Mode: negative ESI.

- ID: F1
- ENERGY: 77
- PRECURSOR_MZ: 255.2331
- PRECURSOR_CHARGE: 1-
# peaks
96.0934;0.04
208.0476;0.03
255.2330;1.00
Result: Ion formula probably C16H31O2-. A better scan would help confirm this. Elutes at 1059 s.

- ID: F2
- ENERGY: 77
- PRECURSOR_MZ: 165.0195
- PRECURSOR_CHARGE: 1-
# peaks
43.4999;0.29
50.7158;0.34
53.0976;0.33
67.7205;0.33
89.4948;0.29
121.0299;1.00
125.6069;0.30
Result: The ion is C8H5O4-. A better scan would help confirm this. Much of the strong signal is not assigned to this ion. Elutes at 1059 s.

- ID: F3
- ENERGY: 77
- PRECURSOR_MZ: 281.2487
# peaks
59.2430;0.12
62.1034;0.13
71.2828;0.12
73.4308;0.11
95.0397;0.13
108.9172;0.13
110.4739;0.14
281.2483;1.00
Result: The ion is C18H33O2-. A better scan would help confirm this. Elutes at 1059 s.

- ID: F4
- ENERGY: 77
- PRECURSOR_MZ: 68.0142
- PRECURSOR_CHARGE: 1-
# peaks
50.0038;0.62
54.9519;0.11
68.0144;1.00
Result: C3H2NO-; most likely C3H3NO as [M-H]-. No structure assigned. Elutes at 1059 s.
Annotated peaks: 50.0038: C3N- | 68.0144: C3H2NO- (precursor)

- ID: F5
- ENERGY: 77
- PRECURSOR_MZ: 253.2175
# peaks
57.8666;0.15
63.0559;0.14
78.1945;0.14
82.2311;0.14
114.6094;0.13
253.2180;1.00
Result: The ion is C16H29O2-. A better scan would help confirm this. Elutes at 1059 s.

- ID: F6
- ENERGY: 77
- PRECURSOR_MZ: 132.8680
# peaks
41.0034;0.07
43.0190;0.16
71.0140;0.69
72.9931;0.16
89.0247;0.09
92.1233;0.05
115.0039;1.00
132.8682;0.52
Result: No formula scored well. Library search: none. The spectrum may be mixed. Elutes at 1059 s.

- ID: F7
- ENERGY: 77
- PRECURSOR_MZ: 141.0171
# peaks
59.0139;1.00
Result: Ion formula probably C4H6NaO4-. This ion alone may not settle the call. Elutes at 1060 s.
Annotated peaks: 59.0139: C2H3O2-

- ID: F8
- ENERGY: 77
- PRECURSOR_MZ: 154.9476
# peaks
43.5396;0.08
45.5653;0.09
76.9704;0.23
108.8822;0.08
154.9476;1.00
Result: Ion formula probably C2H3O4S2-. A better scan would help confirm this. The spectrum may be mixed. Elutes at 1060 s.

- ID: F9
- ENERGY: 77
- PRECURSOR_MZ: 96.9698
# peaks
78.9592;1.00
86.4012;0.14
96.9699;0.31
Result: Ion formula probably CH2ClO3-. A better scan would help confirm this. Elutes at 1061 s.
Annotated peaks: 78.9592: CClO2- | 96.9699: CH2ClO3- (precursor)
Structure candidates for CH3ClO3 [M-H]-, most likely first: chloromethanetriol, OC(O)(O)Cl: 21% | none of these: 79%

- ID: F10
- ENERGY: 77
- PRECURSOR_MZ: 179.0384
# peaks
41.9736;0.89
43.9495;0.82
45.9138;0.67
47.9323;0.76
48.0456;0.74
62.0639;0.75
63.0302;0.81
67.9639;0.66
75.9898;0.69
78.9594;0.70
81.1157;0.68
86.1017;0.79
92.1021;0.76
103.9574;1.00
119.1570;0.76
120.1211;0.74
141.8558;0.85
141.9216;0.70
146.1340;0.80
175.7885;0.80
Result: Ion formula probably C6H11O4S-. A better scan would help confirm this. Much of the strong signal is not assigned to this ion. Elutes at 1061 s.

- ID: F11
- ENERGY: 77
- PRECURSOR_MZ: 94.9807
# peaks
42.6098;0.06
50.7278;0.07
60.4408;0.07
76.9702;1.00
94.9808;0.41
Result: CH3O3S-; most likely CH4O3S as [M-H]-. No structure assigned. A better scan would help confirm this. Elutes at 1061 s.
Annotated peaks: 76.9702: CHO2S- | 94.9808: CH3O3S- (precursor)
Structure candidates for CH4O3S [M-H]-, most likely first: Methanesulfonic acid, CS(=O)(=O)O: 29% | C=S(=O)(O)O: 5% | none of these: 66%

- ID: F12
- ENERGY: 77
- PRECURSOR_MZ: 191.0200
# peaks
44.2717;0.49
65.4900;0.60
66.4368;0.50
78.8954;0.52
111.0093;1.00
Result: The ion is C6H7O7-. A better scan would help confirm this. Much of the strong signal is not assigned to this ion. Elutes at 1061 s.

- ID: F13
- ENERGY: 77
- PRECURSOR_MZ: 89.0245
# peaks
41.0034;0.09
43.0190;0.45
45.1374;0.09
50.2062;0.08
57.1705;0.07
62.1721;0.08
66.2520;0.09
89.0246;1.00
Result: The ion is C3H5O3-. Elutes at 1061 s.
Annotated peaks: 41.0034: C2HO- | 43.0190: C2H3O- | 89.0246: C3H5O3- (precursor)

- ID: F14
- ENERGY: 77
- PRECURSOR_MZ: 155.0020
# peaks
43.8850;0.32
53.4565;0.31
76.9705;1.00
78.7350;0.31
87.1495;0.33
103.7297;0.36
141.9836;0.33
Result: Ion formula probably C3H7O5S-. A better scan would help confirm this. Elutes at 1062 s.

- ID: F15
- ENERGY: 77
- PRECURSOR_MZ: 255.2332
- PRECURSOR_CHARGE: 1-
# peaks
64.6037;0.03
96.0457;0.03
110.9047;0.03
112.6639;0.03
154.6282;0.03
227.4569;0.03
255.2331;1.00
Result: The ion is C16H31O2-. A better scan would help confirm this. Elutes at 1062 s.

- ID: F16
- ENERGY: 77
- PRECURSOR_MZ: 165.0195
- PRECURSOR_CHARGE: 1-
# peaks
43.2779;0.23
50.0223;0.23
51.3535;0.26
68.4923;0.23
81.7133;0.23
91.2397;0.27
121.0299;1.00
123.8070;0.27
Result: The ion is C8H5O4-. A better scan would help confirm this. Much of the strong signal is not assigned to this ion. Elutes at 1062 s.

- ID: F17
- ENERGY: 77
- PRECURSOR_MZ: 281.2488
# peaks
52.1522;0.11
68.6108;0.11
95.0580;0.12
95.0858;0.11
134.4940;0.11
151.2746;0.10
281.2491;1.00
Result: The ion is C18H33O2-. A better scan would help confirm this. Elutes at 1062 s.

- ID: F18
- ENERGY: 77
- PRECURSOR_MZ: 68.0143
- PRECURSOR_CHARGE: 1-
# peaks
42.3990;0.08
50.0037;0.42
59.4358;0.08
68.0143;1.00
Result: C3H2NO-; most likely C3H3NO as [M-H]-. No structure assigned. A better scan would help confirm this. Elutes at 1063 s.
Annotated peaks: 50.0037: C3N- | 68.0143: C3H2NO- (precursor)

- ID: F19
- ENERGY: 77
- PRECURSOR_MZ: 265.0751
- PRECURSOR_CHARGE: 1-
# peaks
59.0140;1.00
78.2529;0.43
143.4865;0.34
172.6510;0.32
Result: Ion formula probably C10H17O6S-. A better scan would help confirm this. Much of the strong signal is not assigned to this ion. Elutes at 1063 s.

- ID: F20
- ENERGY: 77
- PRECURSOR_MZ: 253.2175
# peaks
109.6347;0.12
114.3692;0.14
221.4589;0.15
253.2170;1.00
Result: The ion is C16H29O2-. A better scan would help confirm this. Elutes at 1063 s.

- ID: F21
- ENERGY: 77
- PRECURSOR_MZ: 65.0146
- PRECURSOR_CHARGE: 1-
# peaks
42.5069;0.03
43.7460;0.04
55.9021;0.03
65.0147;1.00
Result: The ion is C3HN2-. A better scan would help confirm this. Elutes at 1064 s.

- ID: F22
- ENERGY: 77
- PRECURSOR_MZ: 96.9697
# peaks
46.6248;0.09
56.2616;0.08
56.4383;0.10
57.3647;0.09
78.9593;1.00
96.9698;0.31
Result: Ion formula probably CH2ClO3-. A better scan would help confirm this. Elutes at 1064 s.
Annotated peaks: 78.9593: CClO2- | 96.9698: CH2ClO3- (precursor)
Structure candidates for CH3ClO3 [M-H]-, most likely first: chloromethanetriol, OC(O)(O)Cl: 30% | none of these: 70%

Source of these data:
Sample origin: Escherichia coli
Acquired on: Thermo Orbitrap Exploris 240
Time: 0 h
Dose: 4x MIC
Strain: clinical isolate
Material: bacterial cell pellet
Dataset: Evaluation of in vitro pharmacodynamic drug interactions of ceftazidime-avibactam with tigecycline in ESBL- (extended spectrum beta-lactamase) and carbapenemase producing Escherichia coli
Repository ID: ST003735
